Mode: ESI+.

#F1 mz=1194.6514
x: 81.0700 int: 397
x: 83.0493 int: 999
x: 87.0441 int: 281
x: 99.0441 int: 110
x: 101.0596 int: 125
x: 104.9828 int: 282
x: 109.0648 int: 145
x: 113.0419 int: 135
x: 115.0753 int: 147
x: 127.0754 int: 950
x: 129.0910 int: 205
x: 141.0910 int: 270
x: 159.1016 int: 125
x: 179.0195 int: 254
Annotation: Fragments with one fitting formula: 87.0441 C4H7O2+, 81.0700 C6H9+. Eluted at 528 s.

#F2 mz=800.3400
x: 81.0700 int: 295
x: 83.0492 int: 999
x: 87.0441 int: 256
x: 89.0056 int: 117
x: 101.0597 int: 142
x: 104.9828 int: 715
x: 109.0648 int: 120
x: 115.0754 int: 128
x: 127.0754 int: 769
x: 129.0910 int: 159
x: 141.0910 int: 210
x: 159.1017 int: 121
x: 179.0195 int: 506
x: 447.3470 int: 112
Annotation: Fragments with one fitting formula: 87.0441 C4H7O2+, 81.0700 C6H9+. Eluted at 533 s.

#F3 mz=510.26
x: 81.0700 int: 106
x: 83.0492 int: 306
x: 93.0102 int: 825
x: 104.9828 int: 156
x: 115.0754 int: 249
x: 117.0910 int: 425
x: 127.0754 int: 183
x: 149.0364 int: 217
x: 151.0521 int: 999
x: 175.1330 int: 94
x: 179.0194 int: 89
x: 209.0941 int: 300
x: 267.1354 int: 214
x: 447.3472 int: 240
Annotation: Fragments with one fitting formula: 81.0700 C6H9+. Eluted at 535 s.

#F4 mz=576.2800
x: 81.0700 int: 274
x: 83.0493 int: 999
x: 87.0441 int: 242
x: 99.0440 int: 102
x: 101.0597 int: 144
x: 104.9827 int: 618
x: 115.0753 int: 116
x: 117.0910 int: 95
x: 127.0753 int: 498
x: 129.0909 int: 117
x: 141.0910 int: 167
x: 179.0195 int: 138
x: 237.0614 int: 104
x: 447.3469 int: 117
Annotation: Fragments with one fitting formula: 87.0441 C4H7O2+, 81.0700 C6H9+. Eluted at 540 s.

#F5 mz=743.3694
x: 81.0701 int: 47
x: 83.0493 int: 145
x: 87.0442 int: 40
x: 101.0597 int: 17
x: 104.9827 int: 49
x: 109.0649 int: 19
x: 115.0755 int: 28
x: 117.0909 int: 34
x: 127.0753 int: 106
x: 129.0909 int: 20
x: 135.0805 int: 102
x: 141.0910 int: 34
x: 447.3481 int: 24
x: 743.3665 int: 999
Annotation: Fragments with one fitting formula: 87.0442 C4H7O2+, 81.0701 C6H9+. Eluted at 542 s.

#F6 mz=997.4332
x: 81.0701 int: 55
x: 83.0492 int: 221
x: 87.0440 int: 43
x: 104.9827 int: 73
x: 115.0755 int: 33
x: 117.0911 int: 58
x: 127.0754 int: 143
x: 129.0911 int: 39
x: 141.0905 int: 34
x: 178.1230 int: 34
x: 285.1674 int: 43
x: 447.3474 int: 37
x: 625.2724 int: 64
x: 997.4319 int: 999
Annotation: Fragments with one fitting formula: 87.0440 C4H7O2+, 81.0701 C6H9+. Eluted at 544 s.

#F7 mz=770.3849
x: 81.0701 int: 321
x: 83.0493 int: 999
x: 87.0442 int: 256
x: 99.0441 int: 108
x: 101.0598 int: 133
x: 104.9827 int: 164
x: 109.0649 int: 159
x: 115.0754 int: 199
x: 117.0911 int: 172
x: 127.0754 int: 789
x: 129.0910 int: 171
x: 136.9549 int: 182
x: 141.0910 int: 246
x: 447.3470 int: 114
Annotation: Fragments with one fitting formula: 87.0442 C4H7O2+, 81.0701 C6H9+. Eluted at 548 s.

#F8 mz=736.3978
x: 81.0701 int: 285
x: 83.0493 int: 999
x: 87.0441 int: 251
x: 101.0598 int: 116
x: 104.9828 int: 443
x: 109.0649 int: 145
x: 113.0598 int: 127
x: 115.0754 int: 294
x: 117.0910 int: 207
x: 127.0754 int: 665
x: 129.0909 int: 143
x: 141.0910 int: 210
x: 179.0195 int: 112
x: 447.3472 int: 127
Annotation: Fragments with one fitting formula: 87.0441 C4H7O2+, 81.0701 C6H9+. Eluted at 549 s.

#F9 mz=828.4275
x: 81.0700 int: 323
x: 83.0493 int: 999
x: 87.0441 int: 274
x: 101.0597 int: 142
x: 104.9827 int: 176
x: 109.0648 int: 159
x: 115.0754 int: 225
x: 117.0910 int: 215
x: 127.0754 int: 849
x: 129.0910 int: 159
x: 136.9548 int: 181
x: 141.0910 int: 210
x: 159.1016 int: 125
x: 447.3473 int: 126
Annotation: Fragments with one fitting formula: 87.0441 C4H7O2+, 81.0700 C6H9+. Eluted at 574 s.

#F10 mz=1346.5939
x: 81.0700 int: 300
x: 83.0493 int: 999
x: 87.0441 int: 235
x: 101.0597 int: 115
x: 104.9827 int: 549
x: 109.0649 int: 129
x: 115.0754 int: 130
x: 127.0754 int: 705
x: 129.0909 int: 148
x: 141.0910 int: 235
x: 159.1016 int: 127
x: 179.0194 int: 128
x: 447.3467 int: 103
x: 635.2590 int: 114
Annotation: Fragments with one fitting formula: 87.0441 C4H7O2+, 81.0700 C6H9+. Eluted at 578 s.

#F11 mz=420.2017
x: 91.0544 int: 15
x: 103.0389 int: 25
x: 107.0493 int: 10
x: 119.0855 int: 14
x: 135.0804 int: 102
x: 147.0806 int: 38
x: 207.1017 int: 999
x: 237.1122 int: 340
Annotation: Unassigned. Eluted at 579 s.

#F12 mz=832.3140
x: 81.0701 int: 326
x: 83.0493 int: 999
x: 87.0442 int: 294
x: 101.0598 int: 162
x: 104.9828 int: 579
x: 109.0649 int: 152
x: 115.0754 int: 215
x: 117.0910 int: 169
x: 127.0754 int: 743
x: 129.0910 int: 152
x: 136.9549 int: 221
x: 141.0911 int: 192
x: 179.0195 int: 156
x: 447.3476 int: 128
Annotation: Fragments with one fitting formula: 87.0442 C4H7O2+, 81.0701 C6H9+. Eluted at 580 s.

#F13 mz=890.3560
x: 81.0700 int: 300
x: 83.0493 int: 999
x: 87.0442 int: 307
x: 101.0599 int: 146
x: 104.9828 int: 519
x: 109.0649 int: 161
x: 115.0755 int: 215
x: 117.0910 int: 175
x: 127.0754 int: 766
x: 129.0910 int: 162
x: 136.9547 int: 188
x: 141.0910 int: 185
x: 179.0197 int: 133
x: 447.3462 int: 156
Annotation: Fragments with one fitting formula: 87.0442 C4H7O2+, 81.0700 C6H9+. Eluted at 595 s.

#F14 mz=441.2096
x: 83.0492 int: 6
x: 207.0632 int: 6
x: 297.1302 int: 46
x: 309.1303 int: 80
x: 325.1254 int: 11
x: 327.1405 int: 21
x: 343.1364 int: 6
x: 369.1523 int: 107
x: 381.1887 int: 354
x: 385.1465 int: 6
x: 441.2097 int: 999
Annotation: Unassigned. Eluted at 598 s.

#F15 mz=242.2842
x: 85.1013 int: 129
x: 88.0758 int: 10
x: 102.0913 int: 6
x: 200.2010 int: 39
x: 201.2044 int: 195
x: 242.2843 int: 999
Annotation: Fragments with one fitting formula: 85.1013 C6H13+. Eluted at 605 s.

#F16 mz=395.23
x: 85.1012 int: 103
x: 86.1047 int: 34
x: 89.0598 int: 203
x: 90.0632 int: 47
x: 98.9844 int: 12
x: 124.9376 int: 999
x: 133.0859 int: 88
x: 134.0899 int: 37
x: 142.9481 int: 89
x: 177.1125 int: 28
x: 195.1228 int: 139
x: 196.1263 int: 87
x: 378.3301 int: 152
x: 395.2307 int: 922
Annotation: Fragments with one fitting formula: 89.0598 C4H9O2+, 85.1012 C6H13+. Possible markers: 89.0598 (polyethylene glycol unit). Eluted at 649 s.

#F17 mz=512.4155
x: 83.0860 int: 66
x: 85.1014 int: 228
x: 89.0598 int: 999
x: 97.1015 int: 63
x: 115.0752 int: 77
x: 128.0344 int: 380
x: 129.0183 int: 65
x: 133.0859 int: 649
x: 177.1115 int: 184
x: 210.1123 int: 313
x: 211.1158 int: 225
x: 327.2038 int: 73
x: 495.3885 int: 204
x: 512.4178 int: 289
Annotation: Fragments with one fitting formula: 128.0344 C5H6NO3+, 97.1015 C7H13+, 89.0598 C4H9O2+, 85.1014 C6H13+, 83.0860 C6H11+. Possible markers: 89.0598 (polyethylene glycol unit). Eluted at 653 s.

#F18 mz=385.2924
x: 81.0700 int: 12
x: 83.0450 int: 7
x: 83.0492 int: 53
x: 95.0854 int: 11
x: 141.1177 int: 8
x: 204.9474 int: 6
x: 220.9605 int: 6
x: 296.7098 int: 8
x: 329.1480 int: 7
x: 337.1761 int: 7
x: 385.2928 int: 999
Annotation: Fragments with one fitting formula: 95.0854 C7H11+, 81.0700 C6H9+. Eluted at 655 s.

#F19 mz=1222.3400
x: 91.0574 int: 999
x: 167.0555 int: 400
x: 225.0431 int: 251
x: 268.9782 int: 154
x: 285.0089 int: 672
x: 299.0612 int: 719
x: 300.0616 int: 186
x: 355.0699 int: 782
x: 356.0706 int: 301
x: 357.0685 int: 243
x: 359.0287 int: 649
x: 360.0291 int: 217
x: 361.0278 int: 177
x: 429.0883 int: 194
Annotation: Likely siloxane background ion. (p = 0.95). Eluted at 656 s.

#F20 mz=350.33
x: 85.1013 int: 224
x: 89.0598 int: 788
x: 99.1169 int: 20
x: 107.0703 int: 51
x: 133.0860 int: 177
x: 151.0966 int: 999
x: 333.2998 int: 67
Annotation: Fragments with one fitting formula: 107.0703 C4H11O3+, 89.0598 C4H9O2+, 85.1013 C6H13+. Possible markers: 89.0598 (polyethylene glycol unit). Eluted at 656 s.

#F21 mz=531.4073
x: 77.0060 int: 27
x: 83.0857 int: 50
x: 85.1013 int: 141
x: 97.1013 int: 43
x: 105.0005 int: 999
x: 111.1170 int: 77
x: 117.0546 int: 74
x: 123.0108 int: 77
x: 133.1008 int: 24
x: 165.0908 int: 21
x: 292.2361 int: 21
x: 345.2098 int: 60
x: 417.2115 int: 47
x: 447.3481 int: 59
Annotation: Fragments with one fitting formula: 117.0546 C5H9O3+, 111.1170 C8H15+, 85.1013 C6H13+, 83.0857 C6H11+. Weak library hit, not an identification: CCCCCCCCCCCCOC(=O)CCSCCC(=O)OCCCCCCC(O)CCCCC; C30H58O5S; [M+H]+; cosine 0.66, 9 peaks. Eluted at 658 s.

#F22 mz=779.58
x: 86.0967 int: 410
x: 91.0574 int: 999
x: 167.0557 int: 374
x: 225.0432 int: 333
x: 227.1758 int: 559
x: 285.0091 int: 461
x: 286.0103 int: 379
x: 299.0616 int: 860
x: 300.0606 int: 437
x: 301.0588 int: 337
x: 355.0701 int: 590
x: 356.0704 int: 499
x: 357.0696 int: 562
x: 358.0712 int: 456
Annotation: Fragments with one fitting formula: 86.0967 C5H12N+. Possible markers: 86.0967 (leucine or isoleucine immonium). Eluted at 664 s.

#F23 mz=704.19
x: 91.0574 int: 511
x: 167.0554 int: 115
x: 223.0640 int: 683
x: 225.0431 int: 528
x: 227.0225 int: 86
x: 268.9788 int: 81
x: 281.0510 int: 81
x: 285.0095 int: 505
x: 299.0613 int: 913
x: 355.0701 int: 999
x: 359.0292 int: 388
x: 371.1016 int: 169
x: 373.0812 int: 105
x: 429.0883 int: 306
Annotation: Likely siloxane background ion. (p = 0.95). Eluted at 674 s.

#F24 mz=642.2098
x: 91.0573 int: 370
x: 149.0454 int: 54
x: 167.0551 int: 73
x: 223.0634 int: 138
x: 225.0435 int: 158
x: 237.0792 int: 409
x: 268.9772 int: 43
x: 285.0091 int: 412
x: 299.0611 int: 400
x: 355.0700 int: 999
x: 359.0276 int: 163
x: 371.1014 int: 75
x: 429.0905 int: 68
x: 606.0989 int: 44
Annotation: Likely siloxane background ion. (p = 0.95). Eluted at 676 s.

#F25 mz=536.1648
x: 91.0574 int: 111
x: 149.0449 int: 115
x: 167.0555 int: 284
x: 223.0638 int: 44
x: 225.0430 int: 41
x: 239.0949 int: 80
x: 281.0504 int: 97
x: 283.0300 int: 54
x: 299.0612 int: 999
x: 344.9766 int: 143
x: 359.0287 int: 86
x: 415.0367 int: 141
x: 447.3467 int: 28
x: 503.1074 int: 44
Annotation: Likely siloxane background ion. (p = 0.95). Eluted at 696 s.

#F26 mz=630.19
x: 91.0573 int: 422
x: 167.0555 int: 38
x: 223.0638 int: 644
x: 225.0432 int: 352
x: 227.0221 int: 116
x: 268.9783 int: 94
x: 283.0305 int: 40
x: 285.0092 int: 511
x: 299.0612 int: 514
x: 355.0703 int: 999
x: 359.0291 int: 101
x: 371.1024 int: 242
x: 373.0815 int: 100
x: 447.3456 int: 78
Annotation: Likely siloxane background ion. (p = 0.95). Eluted at 721 s.

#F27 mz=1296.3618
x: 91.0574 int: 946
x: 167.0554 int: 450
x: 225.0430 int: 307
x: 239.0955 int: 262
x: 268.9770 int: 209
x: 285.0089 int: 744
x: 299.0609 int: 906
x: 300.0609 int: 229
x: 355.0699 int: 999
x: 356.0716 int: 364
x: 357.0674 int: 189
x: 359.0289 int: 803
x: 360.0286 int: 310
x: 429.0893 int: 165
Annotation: Likely siloxane background ion. (p = 0.95). Eluted at 738 s.

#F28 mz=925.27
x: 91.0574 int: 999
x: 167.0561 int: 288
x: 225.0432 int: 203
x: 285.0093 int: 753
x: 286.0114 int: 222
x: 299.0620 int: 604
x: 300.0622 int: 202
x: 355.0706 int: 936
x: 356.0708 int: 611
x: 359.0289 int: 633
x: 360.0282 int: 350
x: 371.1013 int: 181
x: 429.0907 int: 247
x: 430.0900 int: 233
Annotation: Likely siloxane background ion. (p = 0.95). Eluted at 748 s.

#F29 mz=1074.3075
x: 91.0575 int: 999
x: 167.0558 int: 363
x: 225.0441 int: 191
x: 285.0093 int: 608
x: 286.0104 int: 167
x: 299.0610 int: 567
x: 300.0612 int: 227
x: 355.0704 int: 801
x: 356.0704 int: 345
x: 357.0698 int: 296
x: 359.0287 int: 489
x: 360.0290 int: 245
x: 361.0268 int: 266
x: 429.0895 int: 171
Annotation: Likely siloxane background ion. (p = 0.95). Eluted at 768 s.

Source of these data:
Source given for the study: environmental samples
Mass spectrometer: Q Exactive
Preparation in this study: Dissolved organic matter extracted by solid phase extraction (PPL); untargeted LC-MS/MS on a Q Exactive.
Setting: coral reef incubation experiment
Extract: solid phase extraction PPL
Material: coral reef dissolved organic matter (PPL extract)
Study: Coral reef DOM - REACTOME Hawaii 2017
MassIVE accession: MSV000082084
